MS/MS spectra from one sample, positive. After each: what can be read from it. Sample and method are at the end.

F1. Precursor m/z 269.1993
strong (>30%): 107.060 [C6H7N2+] 80.049 [C5H6N+]
medium (5-30%): 93.058 168.076 81.053 108.064 66.045 167.072 118.060 166.065 77.038 [C6H5+ phenyl] 65.041 63.022 [C5H3+] 117.054 91.039 90.031 169.080 91.051 181.075 92.050 [C6H6N+]
weak (<5%): 183.088 156.081 [C11H10N+] 128.046 127.055 182.082 106.062 54.032 139.051 140.046 67.041 79.044 53.039 102.048 78.043 90.044 116.055
Call: [M+H]+ of C18H24N2, probably 6PPD, CC(C)CC(C)Nc1ccc(Nc2ccccc2)cc1. Class: Organonitrogen compounds. Observed at 1.9 min.
Chance of each structure for C18H24N2 [M+H]+: 6PPD, CC(C)CC(C)Nc1ccc(Nc2ccccc2)cc1 88%; 4-N-hexan-2-yl-1-N-phenylbenzene-1,4-diamine, CCCCC(C)Nc1ccc(Nc2ccccc2)cc1 4%; other 8%

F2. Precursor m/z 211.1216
strong (>30%): 91.051 65.037 [C5H5+] 51.023 [C4H3+] 139.054 [C11H7+ loss of C3H8N2] 167.072 140.053 77.038 [C6H5+] 118.066 [C8H8N+ loss of C6H7N] 89.038 [C7H5+] 166.061 66.045 168.072
medium (5-30%): 78.033 [C5H4N+] 63.021 [C5H3+] 78.041 92.053 62.015 115.052 141.070 [C11H9+ loss of C3H6N2] 138.039 90.047 154.060 104.046 102.046 75.024 127.050 52.028 119.049 126.044 88.025 53.037 [C4H5+] 114.047 198.029 87.020 64.029 127.038
Call: Ion C14H15N2+, likely [M+H]+ of C14H14N2; structure open. A better scan would help confirm this. Observed at 1.9 min.
Chance of each structure for C14H14N2 [M+H]+: N,N-diphenylaziridin-1-amine, c1ccc(N(c2ccccc2)N2CC2)cc1 6%; 2-ethenyl-1,1-diphenylhydrazine, C=CNN(c1ccccc1)c1ccccc1 4%; other 90%

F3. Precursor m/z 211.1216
strong (>30%): 77.038 [C6H5+] 91.052 65.037 [C5H5+] 166.062 139.052 51.022 [C4H3+] 140.050 [C10H6N+ loss of C4H9N] 167.071 66.043
medium (5-30%): 116.052 93.058 118.064 [C8H8N+ loss of C6H7N] 53.036 128.059 50.014 67.041 75.023 89.034 168.073 114.037 115.049 126.047 106.062 117.053 127.055 [C10H7+ loss of C4H8N2] 137.032
weak (<5%): 79.044 152.055 113.042 90.038 164.047 78.048 190.070 92.060 92.047
Call: Ion C14H15N2+, likely [M+H]+ of C14H14N2; structure open. Observed at 1.9 min.
Chance of each structure for C14H14N2 [M+H]+: N,N-diphenylaziridin-1-amine, c1ccc(N(c2ccccc2)N2CC2)cc1 7%; 2-ethenyl-1,1-diphenylhydrazine, C=CNN(c1ccccc1)c1ccccc1 5%; other 88%

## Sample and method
Organism or sample type: Antarctic bacteria
MS platform: Agilent QTOF
Study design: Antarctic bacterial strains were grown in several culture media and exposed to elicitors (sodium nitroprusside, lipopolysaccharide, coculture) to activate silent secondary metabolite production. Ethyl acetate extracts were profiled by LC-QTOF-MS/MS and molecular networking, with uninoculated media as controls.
Medium: ES
Treatment: sodium nitroprusside (SNP)
Project: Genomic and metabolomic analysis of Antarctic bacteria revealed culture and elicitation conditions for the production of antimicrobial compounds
